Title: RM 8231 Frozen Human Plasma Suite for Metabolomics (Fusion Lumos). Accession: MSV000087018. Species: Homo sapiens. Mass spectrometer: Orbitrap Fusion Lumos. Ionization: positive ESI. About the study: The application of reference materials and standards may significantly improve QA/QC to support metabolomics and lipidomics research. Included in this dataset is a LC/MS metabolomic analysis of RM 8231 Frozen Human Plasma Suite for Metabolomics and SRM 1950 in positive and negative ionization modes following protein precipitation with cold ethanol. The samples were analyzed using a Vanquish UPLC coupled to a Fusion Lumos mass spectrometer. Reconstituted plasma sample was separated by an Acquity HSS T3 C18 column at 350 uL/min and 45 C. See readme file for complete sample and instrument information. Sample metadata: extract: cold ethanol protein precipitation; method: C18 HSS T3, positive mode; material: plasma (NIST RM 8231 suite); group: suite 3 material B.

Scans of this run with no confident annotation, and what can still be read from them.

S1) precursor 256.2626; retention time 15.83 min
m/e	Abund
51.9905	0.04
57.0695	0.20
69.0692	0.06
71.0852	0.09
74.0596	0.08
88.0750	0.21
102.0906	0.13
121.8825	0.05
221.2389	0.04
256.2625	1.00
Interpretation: [M+H]+ of C16H33NO; probably Palmitamide, CCCCCCCCCCCCCCCC(N)=O or a near isomer. Class: Fatty Acyls. Estimated probability 0.84.
Peaks:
- 57.0695 = C4H9+
- 69.0692 = C5H9+
- 71.0852 = C5H11+
- 74.0596 = C3H8NO+
- 88.0750 = C4H10NO+
- 102.0906 = C5H12NO+
- 256.2625 = precursor
Candidates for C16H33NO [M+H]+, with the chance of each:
- 0.84 Palmitamide, CCCCCCCCCCCCCCCC(N)=O
- 0.16 not listed

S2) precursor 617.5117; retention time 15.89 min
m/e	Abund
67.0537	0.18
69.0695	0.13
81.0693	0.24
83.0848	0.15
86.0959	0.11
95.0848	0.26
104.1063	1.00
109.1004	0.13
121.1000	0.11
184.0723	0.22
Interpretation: Low-mass fragments fit 121.1000 C9H13+, 109.1004 C8H13+, 104.1063 C5H14NO+, 95.0848 C7H11+, 86.0959 C5H12N+, 83.0848 C6H11+, 81.0693 C6H9+, 69.0695 C5H9+, 67.0537 C5H7+. Commonly read as 104.1063 (choline), though other structures fit.

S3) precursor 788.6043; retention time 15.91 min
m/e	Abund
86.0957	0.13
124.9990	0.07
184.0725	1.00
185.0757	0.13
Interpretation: Tentative composition C44H85NO8P+. What was isolated is the M+2 isotope of that ion. Estimated probability 0.79.

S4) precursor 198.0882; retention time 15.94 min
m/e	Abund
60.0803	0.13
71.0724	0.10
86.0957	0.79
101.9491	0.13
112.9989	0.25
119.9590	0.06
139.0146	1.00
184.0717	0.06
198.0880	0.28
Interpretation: Composition C6H17NO4P+; not identified further. Estimated probability 1.00.
Peaks:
- 60.0803 = C3H10N+
- 86.0957 = C5H12N+
- 112.9989 = CH6O4P+ loss of C5H11N
- 139.0146 = C3H8O4P+ loss of C3H9N
- 184.0717 = C5H15NO4P+ loss of CH2
- 198.0880 = precursor
Candidates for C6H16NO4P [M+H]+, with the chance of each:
- 0.30 2-[hydroxy(methoxy)phosphoryl]oxyethyl-trimethylazanium, COP(=O)([O-])OCC[N+](C)(C)C
- 0.70 not listed

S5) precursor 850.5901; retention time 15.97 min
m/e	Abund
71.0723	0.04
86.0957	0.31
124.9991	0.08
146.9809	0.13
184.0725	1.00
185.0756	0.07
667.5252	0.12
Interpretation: A weak lead: PC 40:6;O, C48H84NO9P, [M+H]+. Estimated probability 0.66.
Peaks:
- 86.0957 = C5H12N+
- 124.9991 = C2H6O4P+
- 184.0725 = C5H15NO4P+
- 667.5252 = C43H71O5+

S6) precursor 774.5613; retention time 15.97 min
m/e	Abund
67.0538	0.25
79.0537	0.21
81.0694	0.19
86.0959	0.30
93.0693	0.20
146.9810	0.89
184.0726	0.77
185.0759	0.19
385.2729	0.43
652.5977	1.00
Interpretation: Ion C42H81NO9P+, likely [M+H]+ of C42H80NO9P; structure open. Class: Glycerophospholipids. A better scan would help confirm this. Estimated probability 0.80.
Peaks:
- 67.0538 = C5H7+
- 79.0537 = C6H7+
- 81.0694 = C6H9+
- 86.0959 = C5H12N+
- 93.0693 = C7H9+
- 184.0726 = C5H15NO4P+
- 385.2729 = C28H35N+•

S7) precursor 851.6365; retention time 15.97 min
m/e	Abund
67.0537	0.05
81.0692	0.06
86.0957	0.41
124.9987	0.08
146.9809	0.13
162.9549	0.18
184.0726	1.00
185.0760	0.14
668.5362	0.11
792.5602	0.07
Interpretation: Probably SM 42:2;O2, C47H93N2O6P, as [M+K]+. This ion alone may not settle the call. Estimated probability 0.83.
Peaks:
- 67.0537 = C5H7+
- 81.0692 = C6H9+
- 86.0957 = C5H12N+
- 162.9549 = C2H5KO4P+
- 792.5602 = C44H84KNO6P+ loss of C3H9N

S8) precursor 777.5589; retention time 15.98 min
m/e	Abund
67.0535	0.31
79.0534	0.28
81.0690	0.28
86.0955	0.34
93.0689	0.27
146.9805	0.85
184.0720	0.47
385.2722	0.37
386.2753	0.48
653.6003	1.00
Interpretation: Tentative composition C45H79NO7P+. Class: Glycerophospholipids. What was isolated is the M+1 isotope of that ion. Estimated probability 0.82.

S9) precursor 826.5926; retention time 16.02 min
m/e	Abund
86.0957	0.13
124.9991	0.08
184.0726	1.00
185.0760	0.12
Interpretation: Ion C46H85NO9P+, likely [M+H]+ of C46H84NO9P; structure open. Class: Glycerophospholipids. Estimated probability 0.87.
Peaks:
- 86.0957 = C5H12N+
- 124.9991 = C2H6O4P+
- 184.0726 = C5H15NO4P+

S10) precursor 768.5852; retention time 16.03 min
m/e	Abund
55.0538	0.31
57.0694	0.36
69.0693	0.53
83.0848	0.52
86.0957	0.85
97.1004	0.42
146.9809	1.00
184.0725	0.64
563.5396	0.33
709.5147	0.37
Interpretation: Tentative composition C44H83NO7P+. A better scan would help confirm this. Estimated probability 0.82.
Peaks:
- 55.0538 = C4H7+
- 57.0694 = C4H9+
- 69.0693 = C5H9+
- 83.0848 = C6H11+
- 86.0957 = C5H12N+
- 97.1004 = C7H13+
- 184.0725 = C5H15NO4P+
- 563.5396 = C40H69N+•

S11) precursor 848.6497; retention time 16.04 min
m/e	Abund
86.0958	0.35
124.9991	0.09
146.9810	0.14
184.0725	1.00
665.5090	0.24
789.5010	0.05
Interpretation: Ion C50H91NO7P+, likely [M+H]+ of C50H90NO7P; structure open. Estimated probability 0.85.
Peaks:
- 86.0958 = C5H12N+
- 124.9991 = C2H6O4P+
- 184.0725 = C5H15NO4P+
- 665.5090 = C39H72NO5P+•

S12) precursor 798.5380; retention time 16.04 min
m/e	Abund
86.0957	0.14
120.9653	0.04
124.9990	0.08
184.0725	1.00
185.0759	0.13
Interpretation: Tentative composition C45H78NNaO7P+. Class: Glycerophospholipids. A better scan would help confirm this. Estimated probability 0.83.
Peaks:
- 86.0957 = C5H12N+

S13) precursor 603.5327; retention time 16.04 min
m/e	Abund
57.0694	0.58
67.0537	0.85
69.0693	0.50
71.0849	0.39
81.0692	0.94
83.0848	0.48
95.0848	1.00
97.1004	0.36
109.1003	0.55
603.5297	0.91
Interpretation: Ion C39H71O4+, likely [M+H-H2O]+ of C39H72O5; structure open. Class: Glycerolipids. Estimated probability 0.89.
Peaks:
- 57.0694 = C4H9+
- 67.0537 = C5H7+
- 69.0693 = C5H9+
- 71.0849 = C5H11+
- 81.0692 = C6H9+
- 83.0848 = C6H11+
- 95.0848 = C7H11+
- 97.1004 = C7H13+
- 109.1003 = C8H13+

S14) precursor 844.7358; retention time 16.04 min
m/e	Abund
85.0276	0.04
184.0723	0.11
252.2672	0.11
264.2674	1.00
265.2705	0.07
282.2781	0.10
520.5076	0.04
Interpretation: Tentative composition C53H98NO6+. A better scan would help confirm this. Estimated probability 0.89.
Peaks:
- 85.0276 = C4H5O2+
- 184.0723 = C9H12O4+•
- 252.2672 = C17H34N+
- 264.2674 = C18H34N+
- 282.2781 = C18H36NO+

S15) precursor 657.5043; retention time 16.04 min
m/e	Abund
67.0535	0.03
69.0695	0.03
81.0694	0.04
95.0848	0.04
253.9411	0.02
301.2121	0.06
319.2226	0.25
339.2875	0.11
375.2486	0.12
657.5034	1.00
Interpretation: Tentative composition C39H70NaO6+.
Peaks:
- 67.0535 = C5H7+
- 69.0695 = C5H9+
- 81.0694 = C6H9+
- 95.0848 = C7H11+
- 301.2121 = C18H30NaO2+
- 319.2226 = C18H32NaO3+
- 339.2875 = C21H39O3+
- 375.2486 = C21H36NaO4+
- 657.5034 = precursor

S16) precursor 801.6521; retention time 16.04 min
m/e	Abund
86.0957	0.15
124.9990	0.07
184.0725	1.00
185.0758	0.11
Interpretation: A weak lead: PC O-38:2, C46H90NO7P, [M+H]+. What was isolated is the M+1 isotope of that ion. Estimated probability 0.60.

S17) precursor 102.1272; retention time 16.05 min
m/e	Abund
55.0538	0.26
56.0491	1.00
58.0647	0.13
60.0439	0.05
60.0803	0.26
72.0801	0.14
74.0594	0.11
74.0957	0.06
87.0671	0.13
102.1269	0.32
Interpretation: Ion C6H16N+, likely [M+H]+ of C6H15N; structure open.

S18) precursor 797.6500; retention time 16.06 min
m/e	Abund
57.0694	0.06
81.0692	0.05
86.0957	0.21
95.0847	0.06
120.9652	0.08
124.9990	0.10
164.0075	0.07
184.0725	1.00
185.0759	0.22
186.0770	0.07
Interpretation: Lipid SM 41:3;O2 (C46H89N2O6P, [M+H]+); chains and positions are not fixed. A better scan would help confirm this. Estimated probability 0.91.
Peaks:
- 57.0694 = C4H9+
- 81.0692 = C6H9+
- 86.0957 = C5H12N+
- 95.0847 = C7H11+
- 124.9990 = C2H6O4P+
- 184.0725 = C5H15NO4P+

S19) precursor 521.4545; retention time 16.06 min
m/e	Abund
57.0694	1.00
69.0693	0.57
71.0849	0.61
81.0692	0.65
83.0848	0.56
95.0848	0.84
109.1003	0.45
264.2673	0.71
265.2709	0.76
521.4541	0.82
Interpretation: Ion C33H61O4+, likely [M+H-H2O]+ of C33H62O5; structure open. Class: Glycerolipids. A better scan would help confirm this. Estimated probability 0.86.
Peaks:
- 57.0694 = C4H9+
- 69.0693 = C5H9+
- 71.0849 = C5H11+
- 81.0692 = C6H9+
- 83.0848 = C6H11+
- 95.0848 = C7H11+
- 109.1003 = C8H13+
- 521.4541 = precursor

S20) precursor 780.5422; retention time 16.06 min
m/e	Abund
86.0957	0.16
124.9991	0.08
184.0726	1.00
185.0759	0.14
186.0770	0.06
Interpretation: Probably PC 36:6, C44H76NO8P, as [M+H]+. What was isolated is the M+2 isotope of that ion. Estimated probability 0.74.

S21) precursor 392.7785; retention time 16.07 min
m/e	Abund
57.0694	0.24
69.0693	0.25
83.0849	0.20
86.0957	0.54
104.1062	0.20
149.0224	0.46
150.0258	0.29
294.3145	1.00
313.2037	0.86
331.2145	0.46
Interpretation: Low-mass fragments fit 104.1062 C5H14NO+, 86.0957 C5H12N+, 83.0849 C6H11+, 69.0693 C5H9+, 57.0694 C4H9+. Commonly read as 104.1062 (choline), though other structures fit.

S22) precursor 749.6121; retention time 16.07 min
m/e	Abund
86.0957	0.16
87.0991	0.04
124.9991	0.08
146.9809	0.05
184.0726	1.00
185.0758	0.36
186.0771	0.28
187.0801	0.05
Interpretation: A weak lead: PC O-33:1, C41H82NO7P, [M+NH4]+. A better scan would help confirm this. Estimated probability 0.50.
Peaks:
- 86.0957 = C5H12N+
- 124.9991 = C2H6O4P+
- 184.0726 = C5H15NO4P+

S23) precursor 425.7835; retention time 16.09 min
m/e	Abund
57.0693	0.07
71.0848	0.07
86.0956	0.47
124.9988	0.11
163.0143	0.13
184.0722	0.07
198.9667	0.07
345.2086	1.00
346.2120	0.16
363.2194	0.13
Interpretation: Low-mass fragments fit 86.0956 C5H12N+, 71.0848 C5H11+, 57.0693 C4H9+.

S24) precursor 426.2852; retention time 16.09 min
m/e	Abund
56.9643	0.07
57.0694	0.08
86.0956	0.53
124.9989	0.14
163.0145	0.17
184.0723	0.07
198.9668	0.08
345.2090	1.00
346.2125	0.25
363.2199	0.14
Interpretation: Low-mass fragments fit 86.0956 C5H12N+, 57.0694 C4H9+.

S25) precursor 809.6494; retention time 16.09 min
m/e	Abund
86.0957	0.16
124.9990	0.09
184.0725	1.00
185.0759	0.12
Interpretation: Probably SM 42:4;O2, C47H89N2O6P, as [M+H]+. This ion alone may not settle the call. Estimated probability 0.88.
Peaks:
- 86.0957 = C5H12N+
- 124.9990 = C2H6O4P+
- 184.0725 = C5H15NO4P+

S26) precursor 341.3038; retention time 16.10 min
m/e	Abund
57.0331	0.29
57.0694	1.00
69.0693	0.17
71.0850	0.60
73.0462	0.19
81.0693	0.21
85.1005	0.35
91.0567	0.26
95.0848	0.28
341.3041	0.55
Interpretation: Probably MG 18:0, C21H42O4, as [M+H-H2O]+. Estimated probability 0.81.
Peaks:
- 57.0331 = C3H5O+
- 57.0694 = C4H9+
- 69.0693 = C5H9+
- 71.0850 = C5H11+
- 81.0693 = C6H9+
- 85.1005 = C6H13+
- 95.0848 = C7H11+
- 341.3041 = precursor

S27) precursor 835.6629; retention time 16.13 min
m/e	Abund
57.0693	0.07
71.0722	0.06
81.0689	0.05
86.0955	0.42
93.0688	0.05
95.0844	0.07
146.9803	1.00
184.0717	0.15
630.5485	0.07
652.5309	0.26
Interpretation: Tentative composition C47H93N2NaO6P+. Estimated probability 0.65.
Peaks:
- 57.0693 = C4H9+
- 81.0689 = C6H9+
- 86.0955 = C5H12N+
- 93.0688 = C7H9+
- 95.0844 = C7H11+
- 146.9803 = C2H5NaO4P+

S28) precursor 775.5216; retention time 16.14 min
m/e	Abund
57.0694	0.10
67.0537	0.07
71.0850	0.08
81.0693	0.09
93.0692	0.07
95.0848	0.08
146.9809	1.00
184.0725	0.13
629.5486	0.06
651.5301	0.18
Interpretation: Tentative composition C43H77NaO8P+. This ion alone may not settle the call. Estimated probability 0.57.
Peaks:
- 57.0694 = C4H9+
- 67.0537 = C5H7+
- 71.0850 = C5H11+
- 81.0693 = C6H9+
- 93.0692 = C7H9+
- 95.0848 = C7H11+
- 146.9809 = C2H5NaO4P+
- 184.0725 = C9H12O4+•

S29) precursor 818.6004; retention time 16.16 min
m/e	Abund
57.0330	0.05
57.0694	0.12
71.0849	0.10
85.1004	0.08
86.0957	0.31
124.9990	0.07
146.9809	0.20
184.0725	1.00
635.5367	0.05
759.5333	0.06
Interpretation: Low-mass fragments fit 86.0957 C5H12N+, 85.1004 C6H13+, 71.0849 C5H11+, 57.0694 C4H9+.

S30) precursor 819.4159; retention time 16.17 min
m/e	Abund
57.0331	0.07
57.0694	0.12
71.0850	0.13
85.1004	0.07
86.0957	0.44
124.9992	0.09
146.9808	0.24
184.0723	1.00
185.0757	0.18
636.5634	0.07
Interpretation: Low-mass fragments fit 86.0957 C5H12N+, 85.1004 C6H13+, 71.0850 C5H11+, 57.0694 C4H9+, 57.0331 C3H5O+.

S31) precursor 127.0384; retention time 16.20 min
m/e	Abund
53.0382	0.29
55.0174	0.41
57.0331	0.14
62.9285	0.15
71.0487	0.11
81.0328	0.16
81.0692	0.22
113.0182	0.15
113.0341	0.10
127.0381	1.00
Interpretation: Composition C6H7O3+; not identified further.

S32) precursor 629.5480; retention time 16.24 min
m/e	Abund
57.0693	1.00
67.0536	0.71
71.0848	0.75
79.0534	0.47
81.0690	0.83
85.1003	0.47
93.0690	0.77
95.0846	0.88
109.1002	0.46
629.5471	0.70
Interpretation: Tentative composition C41H73O4+. Estimated probability 0.74.
Peaks:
- 57.0693 = C4H9+
- 67.0536 = C5H7+
- 71.0848 = C5H11+
- 79.0534 = C6H7+
- 81.0690 = C6H9+
- 85.1003 = C6H13+
- 93.0690 = C7H9+
- 95.0846 = C7H11+
- 109.1002 = C8H13+
- 629.5471 = precursor

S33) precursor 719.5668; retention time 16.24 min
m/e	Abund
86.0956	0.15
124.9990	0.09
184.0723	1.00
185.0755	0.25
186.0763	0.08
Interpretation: Ion C39H80N2O7P+, likely [M+H]+ of C39H79N2O7P; structure open. Estimated probability 0.89.
Peaks:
- 86.0956 = C5H12N+
- 124.9990 = C2H6O4P+
- 184.0723 = C5H15NO4P+

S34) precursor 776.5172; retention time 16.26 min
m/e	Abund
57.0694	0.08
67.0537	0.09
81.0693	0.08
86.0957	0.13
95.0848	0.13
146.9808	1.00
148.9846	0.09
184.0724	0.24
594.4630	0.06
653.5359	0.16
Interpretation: Ion C42H76NNaO8P+, likely [M+Na]+ of C42H76NO8P; structure open. Class: Glycerophospholipids. A better scan would help confirm this. Estimated probability 0.90.
Peaks:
- 57.0694 = C4H9+
- 67.0537 = C5H7+
- 81.0693 = C6H9+
- 86.0957 = C5H12N+
- 95.0848 = C7H11+
- 146.9808 = C2H5NaO4P+
